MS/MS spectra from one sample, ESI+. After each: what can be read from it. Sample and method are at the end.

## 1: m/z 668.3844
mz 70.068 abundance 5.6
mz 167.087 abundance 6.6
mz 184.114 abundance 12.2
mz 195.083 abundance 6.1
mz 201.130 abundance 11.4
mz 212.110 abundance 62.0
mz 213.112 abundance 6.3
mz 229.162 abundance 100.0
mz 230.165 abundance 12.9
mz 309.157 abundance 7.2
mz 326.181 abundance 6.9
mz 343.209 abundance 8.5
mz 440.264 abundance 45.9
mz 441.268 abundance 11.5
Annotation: Ranked ion formulas (unconfirmed): C35H58NO9S+ 0.16. Eluted at 201 s.

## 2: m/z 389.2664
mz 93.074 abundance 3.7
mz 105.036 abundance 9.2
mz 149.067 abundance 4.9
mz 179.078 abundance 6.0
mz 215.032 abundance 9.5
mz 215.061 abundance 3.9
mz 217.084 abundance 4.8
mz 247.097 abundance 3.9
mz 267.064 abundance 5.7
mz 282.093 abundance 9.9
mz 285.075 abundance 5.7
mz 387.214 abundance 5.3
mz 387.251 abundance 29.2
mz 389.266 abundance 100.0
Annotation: Composition C24H37O4+; not identified further. This scan alone may not settle the call. Eluted at 256 s.

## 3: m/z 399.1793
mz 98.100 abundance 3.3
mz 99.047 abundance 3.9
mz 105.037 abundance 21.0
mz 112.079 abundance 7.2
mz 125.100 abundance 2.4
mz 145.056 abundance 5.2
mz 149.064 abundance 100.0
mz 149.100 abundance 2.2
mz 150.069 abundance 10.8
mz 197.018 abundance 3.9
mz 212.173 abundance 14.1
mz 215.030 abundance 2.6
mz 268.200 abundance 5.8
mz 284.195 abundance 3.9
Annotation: Ion formula probably C23H27O6+. This scan alone may not settle the call. Much of the strong signal is not assigned to this ion. Eluted at 270 s.

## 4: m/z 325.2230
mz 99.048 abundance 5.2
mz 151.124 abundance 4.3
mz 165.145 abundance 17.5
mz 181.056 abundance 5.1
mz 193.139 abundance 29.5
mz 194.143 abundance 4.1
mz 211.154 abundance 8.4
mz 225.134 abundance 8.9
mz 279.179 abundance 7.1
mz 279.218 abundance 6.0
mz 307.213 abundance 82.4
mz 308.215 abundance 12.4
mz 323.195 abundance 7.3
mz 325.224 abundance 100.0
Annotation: Neutral losses: H2O to 307.213. Fragments with one fitting formula: 151.124 C9H15N2+. Eluted at 217 s.

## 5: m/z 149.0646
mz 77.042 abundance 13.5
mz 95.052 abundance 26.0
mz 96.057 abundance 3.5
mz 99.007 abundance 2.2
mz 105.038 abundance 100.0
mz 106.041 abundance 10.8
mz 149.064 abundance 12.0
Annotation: Ranked ion formulas (unconfirmed): C6H13O2S+ 0.10. Eluted at 274 s.

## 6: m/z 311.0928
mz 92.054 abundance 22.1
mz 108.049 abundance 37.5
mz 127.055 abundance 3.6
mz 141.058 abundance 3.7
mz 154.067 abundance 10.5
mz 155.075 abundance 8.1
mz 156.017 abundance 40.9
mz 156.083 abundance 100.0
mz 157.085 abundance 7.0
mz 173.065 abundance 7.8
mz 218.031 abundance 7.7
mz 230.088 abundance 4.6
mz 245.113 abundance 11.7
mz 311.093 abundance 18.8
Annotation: Unassigned. Eluted at 232 s.

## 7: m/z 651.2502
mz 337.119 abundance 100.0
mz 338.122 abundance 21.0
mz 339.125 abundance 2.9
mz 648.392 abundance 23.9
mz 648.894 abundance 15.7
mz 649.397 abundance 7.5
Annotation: Ranked ion formulas (unconfirmed): C28H43O17+ 0.18. Eluted at 248 s.

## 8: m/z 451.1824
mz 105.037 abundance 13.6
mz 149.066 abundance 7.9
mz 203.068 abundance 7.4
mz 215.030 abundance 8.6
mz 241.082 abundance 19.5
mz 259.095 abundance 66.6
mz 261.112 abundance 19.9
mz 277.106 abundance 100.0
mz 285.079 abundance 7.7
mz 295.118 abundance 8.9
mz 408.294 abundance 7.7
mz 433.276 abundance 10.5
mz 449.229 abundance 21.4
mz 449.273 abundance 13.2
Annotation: Ion formula probably C21H32NaO7S+. This ion alone may not settle the call. (p = 0.67). Eluted at 241 s.
Annotated peaks: 105.037 = C4H9OS+; 203.068 = C10H12NaO3+; 215.030 = C10H8NaO4+; 241.082 = C13H14NaO3+

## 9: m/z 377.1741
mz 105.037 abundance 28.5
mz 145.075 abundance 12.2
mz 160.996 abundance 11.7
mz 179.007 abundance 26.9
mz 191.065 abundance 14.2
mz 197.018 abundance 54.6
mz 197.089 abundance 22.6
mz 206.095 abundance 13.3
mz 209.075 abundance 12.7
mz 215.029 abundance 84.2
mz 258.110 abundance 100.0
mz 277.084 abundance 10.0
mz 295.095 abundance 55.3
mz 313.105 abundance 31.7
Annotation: Ranked ion formulas (unconfirmed): C16H29N2O6S+ 0.11. Eluted at 279 s.

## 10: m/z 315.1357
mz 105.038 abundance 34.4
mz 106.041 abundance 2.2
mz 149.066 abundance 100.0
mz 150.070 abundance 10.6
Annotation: Ion formula probably C16H24ClO4+. This ion alone may not settle the call. Much of the strong signal is not assigned to this ion. Eluted at 244 s.

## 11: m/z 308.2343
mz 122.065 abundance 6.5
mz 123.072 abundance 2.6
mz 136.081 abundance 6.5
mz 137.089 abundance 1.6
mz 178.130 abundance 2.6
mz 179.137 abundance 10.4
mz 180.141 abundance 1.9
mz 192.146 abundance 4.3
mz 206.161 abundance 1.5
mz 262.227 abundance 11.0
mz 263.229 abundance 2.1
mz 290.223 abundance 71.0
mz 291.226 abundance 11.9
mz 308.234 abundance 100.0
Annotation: Ranked ion formulas (unconfirmed): C17H30N3O2+ 0.43. Neutral losses: H2O to 290.223, CH2O2 to 262.227. Eluted at 255 s.

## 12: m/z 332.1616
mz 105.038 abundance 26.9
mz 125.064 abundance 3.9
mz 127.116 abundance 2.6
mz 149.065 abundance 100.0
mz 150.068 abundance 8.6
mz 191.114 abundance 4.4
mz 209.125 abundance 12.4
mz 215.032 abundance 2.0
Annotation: Ion formula probably C16H27ClNO4+. This scan alone may not settle the call. Much of the strong signal is not assigned to this ion. Eluted at 261 s.

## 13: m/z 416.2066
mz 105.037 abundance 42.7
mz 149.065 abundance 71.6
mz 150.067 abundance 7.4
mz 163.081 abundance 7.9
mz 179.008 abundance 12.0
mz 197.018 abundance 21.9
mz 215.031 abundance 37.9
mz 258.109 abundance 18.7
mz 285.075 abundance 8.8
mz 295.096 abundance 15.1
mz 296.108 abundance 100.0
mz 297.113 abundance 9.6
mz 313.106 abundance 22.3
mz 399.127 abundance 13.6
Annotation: Ion formula probably C23H30NO6+. This ion alone may not settle the call. Much of the strong signal is not assigned to this ion. Eluted at 272 s.

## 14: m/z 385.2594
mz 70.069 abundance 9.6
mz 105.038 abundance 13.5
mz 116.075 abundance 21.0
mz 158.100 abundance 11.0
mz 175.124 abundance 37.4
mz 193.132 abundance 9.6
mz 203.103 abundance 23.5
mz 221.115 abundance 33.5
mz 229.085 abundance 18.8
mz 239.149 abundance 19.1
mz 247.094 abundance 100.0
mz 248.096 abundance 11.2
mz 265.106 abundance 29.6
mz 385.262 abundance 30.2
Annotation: Ion formula probably C17H33N6O4+. This scan alone may not settle the call. Much of the strong signal is not assigned to this ion. Eluted at 254 s.

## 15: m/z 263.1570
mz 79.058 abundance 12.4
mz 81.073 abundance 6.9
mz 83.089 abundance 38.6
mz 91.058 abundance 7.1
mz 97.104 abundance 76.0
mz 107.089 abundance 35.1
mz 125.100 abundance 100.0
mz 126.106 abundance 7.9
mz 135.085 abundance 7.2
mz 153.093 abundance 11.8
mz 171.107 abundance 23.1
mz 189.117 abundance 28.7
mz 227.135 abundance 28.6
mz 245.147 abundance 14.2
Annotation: Neutral losses: H2O to 245.147, 2 H2O to 227.135. Eluted at 207 s.

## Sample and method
Organism or sample type: Homo sapiens
Instrument: maXis
Preparation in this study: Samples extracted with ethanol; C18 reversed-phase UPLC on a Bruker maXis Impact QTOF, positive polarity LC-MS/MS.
Clinical group: healthy late preterm infant
Material: oral cavity swab
Method: C18 RP-UPLC maXis Impact positive mode
